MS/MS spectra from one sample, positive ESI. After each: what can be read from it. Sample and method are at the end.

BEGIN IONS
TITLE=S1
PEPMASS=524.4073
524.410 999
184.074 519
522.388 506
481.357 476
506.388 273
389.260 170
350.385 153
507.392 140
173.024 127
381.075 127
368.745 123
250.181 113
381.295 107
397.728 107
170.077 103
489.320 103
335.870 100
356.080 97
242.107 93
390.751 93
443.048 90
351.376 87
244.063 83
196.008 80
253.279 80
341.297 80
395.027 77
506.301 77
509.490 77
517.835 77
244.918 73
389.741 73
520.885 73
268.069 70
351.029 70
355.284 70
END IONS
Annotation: Ion formula probably C27H59NO6P+. tR 10.3 min.

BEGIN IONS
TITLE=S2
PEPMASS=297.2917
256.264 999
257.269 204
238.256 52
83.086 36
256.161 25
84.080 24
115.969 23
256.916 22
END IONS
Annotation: Ion formula probably C18H37N2O+. This scan alone may not settle the call. tR 10.6 min.
Peak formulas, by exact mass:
256.264 C16H34NO+ (loss of C2H3N)

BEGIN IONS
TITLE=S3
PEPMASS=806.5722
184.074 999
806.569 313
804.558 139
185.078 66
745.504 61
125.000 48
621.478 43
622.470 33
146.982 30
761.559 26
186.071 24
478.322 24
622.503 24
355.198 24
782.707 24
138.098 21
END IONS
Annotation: C46H81NO8P+; most likely C46H80NO8P as [M+H]+. No structure assigned. Likely class: Glycerophospholipids. tR 11.5 min.
Peak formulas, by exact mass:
806.569 precursor
184.074 C5H15NO4P+
125.000 C2H6O4P+

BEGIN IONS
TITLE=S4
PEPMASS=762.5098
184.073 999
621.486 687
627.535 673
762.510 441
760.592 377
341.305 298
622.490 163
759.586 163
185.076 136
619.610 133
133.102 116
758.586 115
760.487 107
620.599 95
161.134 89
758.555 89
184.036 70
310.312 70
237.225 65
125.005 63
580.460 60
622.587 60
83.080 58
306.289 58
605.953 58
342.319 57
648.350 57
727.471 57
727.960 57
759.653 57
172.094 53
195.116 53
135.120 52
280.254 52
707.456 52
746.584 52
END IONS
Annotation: Ion formula probably C43H73NO8P+. Likely class: Glycerophospholipids. tR 11.9 min.
Peak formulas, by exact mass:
762.510 precursor
727.471 C43H68O7P+ (loss of H2O + NH3)
627.535 C41H71O4+
341.305 C21H41O3+
310.312 C20H40NO+
195.116 C15H15+
184.073 C9H12O4+•
161.134 C12H17+
133.102 C10H13+

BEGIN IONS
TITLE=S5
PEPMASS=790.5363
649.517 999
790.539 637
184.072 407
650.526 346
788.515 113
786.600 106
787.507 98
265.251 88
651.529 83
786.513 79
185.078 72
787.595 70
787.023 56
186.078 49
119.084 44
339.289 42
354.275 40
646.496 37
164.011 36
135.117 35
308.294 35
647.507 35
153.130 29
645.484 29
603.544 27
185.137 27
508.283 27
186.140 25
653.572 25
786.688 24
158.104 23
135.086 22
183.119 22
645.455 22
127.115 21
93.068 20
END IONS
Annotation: Ion formula probably C43H78NNaO8P+. Likely class: Glycerophospholipids. This scan alone may not settle the call. tR 12.9 min.
Peak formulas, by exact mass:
790.539 precursor
650.526 C37H74NNaO4P+
649.517 C41H70NaO4+
339.289 C19H40NaO3+
265.251 C16H34NaO+

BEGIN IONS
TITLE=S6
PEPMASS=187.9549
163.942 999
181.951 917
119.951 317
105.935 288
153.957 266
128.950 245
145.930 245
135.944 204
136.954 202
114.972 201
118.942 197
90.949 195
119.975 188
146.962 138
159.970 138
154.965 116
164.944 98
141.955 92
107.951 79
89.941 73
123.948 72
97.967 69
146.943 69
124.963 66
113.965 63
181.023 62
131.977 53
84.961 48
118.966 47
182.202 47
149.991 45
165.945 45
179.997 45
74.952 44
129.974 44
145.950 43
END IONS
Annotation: Likely inorganic or metal-containing ion. tR 15.0 min.

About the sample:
Instrument: maXis
Preparation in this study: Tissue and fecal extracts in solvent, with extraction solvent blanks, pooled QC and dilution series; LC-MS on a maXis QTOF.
This injection: run type: pooled QC
Study: CalTech murine model autism study
Tags: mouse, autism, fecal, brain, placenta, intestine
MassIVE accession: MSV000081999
